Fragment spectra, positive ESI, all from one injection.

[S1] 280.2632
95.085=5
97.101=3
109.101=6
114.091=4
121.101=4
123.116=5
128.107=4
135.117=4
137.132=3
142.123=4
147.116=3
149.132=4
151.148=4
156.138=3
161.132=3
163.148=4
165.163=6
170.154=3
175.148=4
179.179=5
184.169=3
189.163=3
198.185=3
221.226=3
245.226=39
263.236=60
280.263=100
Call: Ion formula C18H34NO+; adduct and structure open. A better scan would help confirm this. Observed at 1550 s.

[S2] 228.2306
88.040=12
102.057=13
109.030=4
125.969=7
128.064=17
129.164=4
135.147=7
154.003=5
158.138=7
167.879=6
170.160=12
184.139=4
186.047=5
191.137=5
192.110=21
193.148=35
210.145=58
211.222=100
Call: Best ion formula, uncertain: C14H30NO+. A better scan would help confirm this. Much of the strong signal is not assigned to this ion. Observed at 1502 s.

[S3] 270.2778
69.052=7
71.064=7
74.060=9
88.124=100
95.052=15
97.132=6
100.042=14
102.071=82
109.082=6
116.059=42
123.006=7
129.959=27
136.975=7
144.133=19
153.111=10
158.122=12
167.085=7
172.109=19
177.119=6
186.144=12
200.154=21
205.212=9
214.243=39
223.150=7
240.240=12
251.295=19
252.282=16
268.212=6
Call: Best ion formula, uncertain: C17H36NO+. Observed at 1509 s.

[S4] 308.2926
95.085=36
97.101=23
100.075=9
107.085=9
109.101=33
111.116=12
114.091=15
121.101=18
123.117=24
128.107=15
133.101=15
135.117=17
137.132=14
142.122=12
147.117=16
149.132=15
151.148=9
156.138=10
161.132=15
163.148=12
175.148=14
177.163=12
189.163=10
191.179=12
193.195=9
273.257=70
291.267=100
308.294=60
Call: Mass differences fit NH3 to 291.267, H2O + NH3 to 273.257. Probably FA 20:2 amide, C20H37NO, as [M+H]+. Observed at 1549 s.

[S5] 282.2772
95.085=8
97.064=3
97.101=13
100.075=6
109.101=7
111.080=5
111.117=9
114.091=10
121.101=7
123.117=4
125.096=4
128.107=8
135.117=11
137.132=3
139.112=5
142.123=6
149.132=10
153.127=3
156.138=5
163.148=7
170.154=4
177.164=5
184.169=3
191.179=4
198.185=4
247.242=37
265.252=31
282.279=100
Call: Mass differences fit NH3 to 265.252, H2O + NH3 to 247.242. Tentatively the lipid FA 18:1 amide (C18H35NO, [M+H]+). Observed at 1486 s.

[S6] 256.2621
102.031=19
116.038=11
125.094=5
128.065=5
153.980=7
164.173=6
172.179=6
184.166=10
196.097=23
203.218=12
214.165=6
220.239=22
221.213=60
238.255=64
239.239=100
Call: Best ion formula, uncertain: C16H34NO+. Observed at 1563 s.

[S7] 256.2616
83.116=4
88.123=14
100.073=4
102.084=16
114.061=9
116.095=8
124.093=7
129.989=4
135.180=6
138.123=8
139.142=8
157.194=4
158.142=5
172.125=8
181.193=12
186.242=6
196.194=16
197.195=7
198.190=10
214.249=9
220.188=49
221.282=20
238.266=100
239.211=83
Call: Best ion formula, uncertain: C16H34NO+. A better scan would help confirm this. Much of the strong signal is not assigned to this ion. Observed at 1500 s.

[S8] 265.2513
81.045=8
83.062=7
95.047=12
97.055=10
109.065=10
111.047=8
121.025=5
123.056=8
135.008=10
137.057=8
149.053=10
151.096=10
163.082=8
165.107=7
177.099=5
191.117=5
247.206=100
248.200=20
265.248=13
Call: Ion formula C18H33O+; adduct and structure open. A better scan would help confirm this. Much of the strong signal is not assigned to this ion. Observed at 1524 s.

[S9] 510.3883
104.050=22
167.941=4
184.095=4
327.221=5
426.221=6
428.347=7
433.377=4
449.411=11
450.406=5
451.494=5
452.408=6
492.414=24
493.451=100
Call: Best ion formula, uncertain: C26H57NO6P+. A better scan would help confirm this. Much of the strong signal is not assigned to this ion. Observed at 1556 s.

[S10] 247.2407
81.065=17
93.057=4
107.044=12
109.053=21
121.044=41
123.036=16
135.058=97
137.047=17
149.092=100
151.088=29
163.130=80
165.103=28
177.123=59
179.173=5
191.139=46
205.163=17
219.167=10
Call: Ion formula C18H31+; adduct and structure open. A better scan would help confirm this. Much of the strong signal is not assigned to this ion. Observed at 1523 s.

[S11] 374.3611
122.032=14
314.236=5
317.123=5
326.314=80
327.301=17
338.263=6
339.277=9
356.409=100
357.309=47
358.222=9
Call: Best ion formula, uncertain: C22H48NO3+. A better scan would help confirm this. Observed at 1568 s.

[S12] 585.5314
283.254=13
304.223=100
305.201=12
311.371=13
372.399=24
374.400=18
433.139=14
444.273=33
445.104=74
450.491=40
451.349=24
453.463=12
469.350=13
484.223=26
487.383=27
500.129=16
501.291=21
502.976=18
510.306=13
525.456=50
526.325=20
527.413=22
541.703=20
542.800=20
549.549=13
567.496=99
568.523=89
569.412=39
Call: Ion formula C36H70N2NaO2+; adduct and structure open. Another ion of the same compound would help confirm this. Observed at 1531 s.

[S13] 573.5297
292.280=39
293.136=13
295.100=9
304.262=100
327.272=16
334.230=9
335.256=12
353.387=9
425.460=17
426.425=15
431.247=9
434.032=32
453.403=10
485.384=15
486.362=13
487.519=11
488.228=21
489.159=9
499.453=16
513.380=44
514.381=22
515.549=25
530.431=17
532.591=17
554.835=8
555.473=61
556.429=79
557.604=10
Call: Ion formula C35H70N2NaO2+; adduct and structure open. Another ion of the same compound would help confirm this. Observed at 1513 s.

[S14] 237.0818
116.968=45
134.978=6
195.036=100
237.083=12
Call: Likely calcium adduct ion: CaC8H21O3S+. Observed at 1509 s.

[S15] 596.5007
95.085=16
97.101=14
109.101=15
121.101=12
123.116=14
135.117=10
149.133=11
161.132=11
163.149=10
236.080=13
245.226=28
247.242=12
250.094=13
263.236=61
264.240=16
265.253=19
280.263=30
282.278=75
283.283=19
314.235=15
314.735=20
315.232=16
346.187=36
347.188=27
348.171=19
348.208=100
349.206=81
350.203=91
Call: Small ions: 109.101 C8H13+, 97.101 C7H13+, 95.085 C7H11+. Observed at 1495 s.

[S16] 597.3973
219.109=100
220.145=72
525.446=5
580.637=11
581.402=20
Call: [M+NH4]+ of C34H49N3O5; best candidate, uncertain: Cn1c(=O)n(Cc2cc(C(C)(C)C)c(O)c(C(C)(C)C)c2)c(=O)n(Cc2cc(C(C)(C)C)c(O)c(C(C)(C)C)c2)c1=O. Another ion of the same compound would help confirm this. Observed at 1559 s.

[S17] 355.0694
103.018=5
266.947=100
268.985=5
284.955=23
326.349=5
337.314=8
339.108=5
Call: Reads as siloxane background ion. A better scan would help confirm this. Observed at 1507 s.

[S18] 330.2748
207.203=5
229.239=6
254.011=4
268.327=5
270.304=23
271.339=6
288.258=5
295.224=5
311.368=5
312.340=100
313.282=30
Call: Ion formula C20H37NNaO+; adduct and structure open. Another ion of the same compound would help confirm this. Observed at 1554 s.

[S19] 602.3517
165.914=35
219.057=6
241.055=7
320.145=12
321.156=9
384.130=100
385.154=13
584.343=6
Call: Best ion formula, uncertain: C34H49N3NaO5+. A better scan would help confirm this. Observed at 1548 s.

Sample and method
Organism: Homo sapiens
Mass spectrometer: LTQ Orbitrap Velos
Study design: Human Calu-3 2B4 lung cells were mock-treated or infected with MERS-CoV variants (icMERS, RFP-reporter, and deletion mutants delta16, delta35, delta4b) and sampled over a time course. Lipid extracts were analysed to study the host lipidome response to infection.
Run details: material: Calu-3 2B4 cells; method: lipidomics, positive mode; time: 7 hours; treatment: MERS-CoV expressing RFP infection
Project: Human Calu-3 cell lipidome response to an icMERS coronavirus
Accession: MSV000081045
